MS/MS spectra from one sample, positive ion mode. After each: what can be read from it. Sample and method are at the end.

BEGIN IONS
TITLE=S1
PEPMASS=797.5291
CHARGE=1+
459.247 63 C21H41NaO7P+
441.238 3
361.271 13 C21H38NaO3+
339.289 100 C21H39O3+
195.003 5 C3H9NaO6P+
184.073 4
120.966 31
END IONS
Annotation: Ion formula probably C42H79NaO10P+. Retention 25.6 min.

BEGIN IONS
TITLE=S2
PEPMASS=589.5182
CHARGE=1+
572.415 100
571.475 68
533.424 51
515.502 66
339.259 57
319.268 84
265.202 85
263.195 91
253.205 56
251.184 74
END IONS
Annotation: The ion is C38H69O4+. This scan alone may not settle the call. Much of the strong signal is not assigned to this ion. Retention 25.6 min.

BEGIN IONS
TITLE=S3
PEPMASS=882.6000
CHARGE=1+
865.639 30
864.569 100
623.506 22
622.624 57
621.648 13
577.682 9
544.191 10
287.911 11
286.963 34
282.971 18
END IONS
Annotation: Ion formula probably C52H85NO8P+. Retention 26.1 min.

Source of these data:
Species: Homo sapiens
MS platform: LTQ Orbitrap Velos
Preparation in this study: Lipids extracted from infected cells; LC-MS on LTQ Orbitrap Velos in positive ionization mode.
Material: cells
Dose: MOI 5
Treatment: icSARS-CoV delta ORF6 mutant infection
Time: 48 h post-infection
Strain: 2B4
Method: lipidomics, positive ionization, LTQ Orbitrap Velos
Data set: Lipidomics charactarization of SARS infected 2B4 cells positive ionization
Keywords: proteomics
Accession: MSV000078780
